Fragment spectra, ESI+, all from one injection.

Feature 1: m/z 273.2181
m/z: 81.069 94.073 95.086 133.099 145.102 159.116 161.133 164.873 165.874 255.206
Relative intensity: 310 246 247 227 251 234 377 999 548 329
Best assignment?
Mass differences fit H2O to 255.206. Low-mass fragments fit 95.086 C7H11+. No confident formula. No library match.

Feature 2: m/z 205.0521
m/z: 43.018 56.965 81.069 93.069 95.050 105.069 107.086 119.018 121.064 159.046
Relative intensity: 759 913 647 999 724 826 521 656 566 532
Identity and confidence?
Mass differences fit CH2O2 to 159.046. Low-mass fragments fit 107.086 C8H11+, 95.050 C6H7O+, 43.018 C2H3O+. No confident formula. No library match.

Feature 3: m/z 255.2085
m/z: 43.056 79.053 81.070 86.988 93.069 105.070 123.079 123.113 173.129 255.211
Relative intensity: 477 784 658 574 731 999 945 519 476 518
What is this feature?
Low-mass fragments fit 105.070 C8H9+, 93.069 C7H9+, 81.070 C6H9+. Tentative formulas, best first: C14H27N2O2+ (63% of fragment height). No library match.

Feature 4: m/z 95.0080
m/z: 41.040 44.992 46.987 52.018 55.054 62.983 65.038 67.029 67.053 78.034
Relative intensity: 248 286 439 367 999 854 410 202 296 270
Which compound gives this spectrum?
Mass differences fit CH4O to 62.983. No confident formula. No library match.

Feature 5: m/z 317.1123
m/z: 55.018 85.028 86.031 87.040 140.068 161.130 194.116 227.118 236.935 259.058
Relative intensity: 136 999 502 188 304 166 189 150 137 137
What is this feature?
Low-mass fragments fit 85.028 C4H5O2+, 55.018 C3H3O+. No confident formula. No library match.

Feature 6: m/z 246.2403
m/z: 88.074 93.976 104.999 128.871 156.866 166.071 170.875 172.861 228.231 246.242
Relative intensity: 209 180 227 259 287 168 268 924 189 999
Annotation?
No confident formula. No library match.

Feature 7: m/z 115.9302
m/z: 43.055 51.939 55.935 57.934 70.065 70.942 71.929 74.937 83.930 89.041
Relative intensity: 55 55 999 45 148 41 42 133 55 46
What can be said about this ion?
Reads as inorganic or metal-containing ion. (p = 0.80).

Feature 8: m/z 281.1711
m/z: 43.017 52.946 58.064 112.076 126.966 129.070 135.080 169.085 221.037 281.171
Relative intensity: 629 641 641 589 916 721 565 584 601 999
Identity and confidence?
Low-mass fragments fit 58.064 C3H8N+, 43.017 C2H3O+. No confident formula. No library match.

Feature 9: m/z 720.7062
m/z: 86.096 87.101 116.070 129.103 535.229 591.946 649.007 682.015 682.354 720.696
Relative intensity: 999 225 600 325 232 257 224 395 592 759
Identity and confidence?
Low-mass fragments fit 116.070 C5H10NO2+, 86.096 C5H12N+. Commonly read as 86.096 (leucine or isoleucine immonium), though other structures fit. No confident formula. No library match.

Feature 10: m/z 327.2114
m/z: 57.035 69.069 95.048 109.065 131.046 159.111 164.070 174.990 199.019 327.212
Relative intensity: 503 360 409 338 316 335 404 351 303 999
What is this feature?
Low-mass fragments fit 109.065 C7H9O+, 69.069 C5H9+, 57.035 C3H5O+. No confident formula. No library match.

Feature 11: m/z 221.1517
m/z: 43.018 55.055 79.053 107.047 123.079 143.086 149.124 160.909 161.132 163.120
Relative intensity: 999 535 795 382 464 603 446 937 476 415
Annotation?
Low-mass fragments fit 43.018 C2H3O+. No confident formula. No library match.

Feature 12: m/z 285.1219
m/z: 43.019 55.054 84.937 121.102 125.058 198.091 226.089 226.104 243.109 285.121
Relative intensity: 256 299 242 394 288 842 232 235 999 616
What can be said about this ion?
Low-mass fragments fit 121.102 C9H13+, 55.054 C4H7+. No confident formula. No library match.

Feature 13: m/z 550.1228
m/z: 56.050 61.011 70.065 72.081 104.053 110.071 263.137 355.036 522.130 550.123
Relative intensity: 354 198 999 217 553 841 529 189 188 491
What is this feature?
Mass differences fit CO to 522.130. Low-mass fragments fit 72.081 C4H10N+, 70.065 C4H8N+, 56.050 C3H6N+. Commonly read as 70.065 (proline immonium), though other structures fit. No confident formula. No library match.

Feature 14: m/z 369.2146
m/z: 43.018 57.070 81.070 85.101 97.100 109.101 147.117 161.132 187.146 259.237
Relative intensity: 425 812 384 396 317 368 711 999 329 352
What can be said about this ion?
Low-mass fragments fit 161.132 C12H17+, 147.117 C11H15+, 109.101 C8H13+, 97.100 C7H13+, 85.101 C6H13+, 81.070 C6H9+, 57.070 C4H9+, 43.018 C2H3O+. No confident formula. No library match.

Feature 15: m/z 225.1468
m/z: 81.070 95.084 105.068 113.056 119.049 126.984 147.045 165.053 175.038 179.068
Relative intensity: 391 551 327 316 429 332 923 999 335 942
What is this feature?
No confident formula. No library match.

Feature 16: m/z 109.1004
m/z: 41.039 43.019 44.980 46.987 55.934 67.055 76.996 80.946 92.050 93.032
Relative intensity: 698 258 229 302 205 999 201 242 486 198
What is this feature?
Best ion formula, uncertain: C8H13+. The call may need more than this one scan. Much of the strong signal is not assigned to this ion.

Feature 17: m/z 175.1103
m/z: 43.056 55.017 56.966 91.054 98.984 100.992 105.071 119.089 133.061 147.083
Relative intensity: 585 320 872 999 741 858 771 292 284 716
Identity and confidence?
Low-mass fragments fit 105.071 C8H9+, 91.054 C7H7+, 55.017 C3H3O+. Commonly read as 91.054 (benzyl or tropylium), though other structures fit. No confident formula. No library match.

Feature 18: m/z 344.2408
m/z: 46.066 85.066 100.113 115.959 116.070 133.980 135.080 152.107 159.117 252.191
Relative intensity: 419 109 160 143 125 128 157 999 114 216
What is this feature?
Tentative formulas, best first: C18H34NO5+ (51% of fragment height). Top candidate: [M+H]+ of C18H33NO5. If C18H34NO5+: assigned ions: 159.117 C12H15+, 152.107 C9H14NO+, 135.080 C9H11O+, 116.070 C5H10NO2+, 46.066 C2H8N+. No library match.

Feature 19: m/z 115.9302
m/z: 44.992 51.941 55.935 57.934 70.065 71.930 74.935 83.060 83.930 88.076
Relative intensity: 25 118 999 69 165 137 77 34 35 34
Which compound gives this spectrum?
Reads as inorganic or metal-containing ion. (p = 0.80).

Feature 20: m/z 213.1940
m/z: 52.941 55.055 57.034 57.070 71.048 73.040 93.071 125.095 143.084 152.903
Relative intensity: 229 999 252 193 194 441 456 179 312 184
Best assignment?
No confident formula. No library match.

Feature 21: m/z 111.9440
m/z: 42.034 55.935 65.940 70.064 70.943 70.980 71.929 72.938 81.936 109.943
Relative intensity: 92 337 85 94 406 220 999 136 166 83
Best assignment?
Reads as inorganic or metal-containing ion. (p = 0.80).

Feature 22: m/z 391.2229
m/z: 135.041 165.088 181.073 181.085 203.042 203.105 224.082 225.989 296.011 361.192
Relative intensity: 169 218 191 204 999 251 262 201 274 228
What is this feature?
No confident formula. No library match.

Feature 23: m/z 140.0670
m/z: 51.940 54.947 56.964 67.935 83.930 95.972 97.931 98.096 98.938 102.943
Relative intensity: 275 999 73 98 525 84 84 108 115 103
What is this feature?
Reads as inorganic or metal-containing ion. (p = 0.80).

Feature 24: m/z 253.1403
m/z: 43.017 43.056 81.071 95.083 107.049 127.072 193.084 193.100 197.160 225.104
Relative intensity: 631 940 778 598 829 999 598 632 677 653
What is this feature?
Possibly a dimer of the ion at 127.072. Low-mass fragments fit 43.017 C2H3O+. No confident formula. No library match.

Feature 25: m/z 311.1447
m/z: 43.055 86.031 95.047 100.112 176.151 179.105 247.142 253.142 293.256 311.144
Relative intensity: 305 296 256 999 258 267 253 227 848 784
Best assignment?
Low-mass fragments fit 100.112 C6H14N+, 43.055 C3H7+. No confident formula. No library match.

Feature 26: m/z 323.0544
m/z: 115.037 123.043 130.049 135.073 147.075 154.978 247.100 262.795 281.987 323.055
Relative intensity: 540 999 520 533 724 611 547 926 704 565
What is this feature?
Low-mass fragments fit 147.075 C5H11N2O3+. No confident formula. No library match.

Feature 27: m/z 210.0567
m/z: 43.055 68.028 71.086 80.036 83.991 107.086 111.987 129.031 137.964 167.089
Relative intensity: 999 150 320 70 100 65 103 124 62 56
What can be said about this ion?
Tentative formulas, best first: C8H11F3NS+ (53% of fragment height). Top candidate: [M+H]+ of C8H10F3NS. If C8H11F3NS+: assigned ions: 107.086 C8H11+, 83.991 C3H2NS+, 71.086 C5H11+, 43.055 C3H7+. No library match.

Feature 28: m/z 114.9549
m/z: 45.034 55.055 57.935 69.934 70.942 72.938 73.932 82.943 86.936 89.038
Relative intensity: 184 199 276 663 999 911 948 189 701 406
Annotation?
Reads as inorganic or metal-containing ion. (p = 0.80).

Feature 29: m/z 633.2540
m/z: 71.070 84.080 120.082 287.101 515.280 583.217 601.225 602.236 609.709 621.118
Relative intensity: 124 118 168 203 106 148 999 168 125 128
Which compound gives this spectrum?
Mass differences fit CH4O to 601.225. Low-mass fragments fit 84.080 C5H10N+. No confident formula. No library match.

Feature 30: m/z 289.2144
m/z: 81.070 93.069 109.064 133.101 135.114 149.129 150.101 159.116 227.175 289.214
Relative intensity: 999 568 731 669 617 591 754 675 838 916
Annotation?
Low-mass fragments fit 133.101 C10H13+, 81.070 C6H9+. No confident formula. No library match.

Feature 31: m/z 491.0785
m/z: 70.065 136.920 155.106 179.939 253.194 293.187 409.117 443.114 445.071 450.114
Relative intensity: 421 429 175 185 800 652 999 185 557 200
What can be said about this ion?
Mass differences fit CH2O2 to 445.071. Low-mass fragments fit 70.065 C4H8N+. Commonly read as 70.065 (proline immonium), though other structures fit. No confident formula. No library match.

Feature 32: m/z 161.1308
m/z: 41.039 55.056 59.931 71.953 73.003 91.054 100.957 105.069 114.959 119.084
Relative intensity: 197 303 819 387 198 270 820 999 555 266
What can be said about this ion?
Mass differences fit C3H6 to 119.084. Low-mass fragments fit 105.069 C8H9+, 91.054 C7H7+, 41.039 C3H5+. Commonly read as 91.054 (benzyl or tropylium), though other structures fit. No confident formula. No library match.

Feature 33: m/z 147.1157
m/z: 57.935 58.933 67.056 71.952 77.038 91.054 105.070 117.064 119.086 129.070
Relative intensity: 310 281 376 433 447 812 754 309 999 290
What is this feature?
Mass differences fit C4H8 to 91.054. Low-mass fragments fit 119.086 C9H11+, 105.070 C8H9+, 91.054 C7H7+, 77.038 C6H5+. Commonly read as 91.054 (benzyl or tropylium), though other structures fit. No confident formula. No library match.

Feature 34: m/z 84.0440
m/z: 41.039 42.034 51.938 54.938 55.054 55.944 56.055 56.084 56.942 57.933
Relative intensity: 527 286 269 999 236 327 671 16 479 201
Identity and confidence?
Mass differences fit C2H2O to 42.034, HNCO to 41.039. Low-mass fragments fit 42.034 C2H4N+, 41.039 C3H5+. No confident formula. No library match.

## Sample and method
Organism: Homo sapiens
Acquired on: 6545 Q-TOF LC/MS
Study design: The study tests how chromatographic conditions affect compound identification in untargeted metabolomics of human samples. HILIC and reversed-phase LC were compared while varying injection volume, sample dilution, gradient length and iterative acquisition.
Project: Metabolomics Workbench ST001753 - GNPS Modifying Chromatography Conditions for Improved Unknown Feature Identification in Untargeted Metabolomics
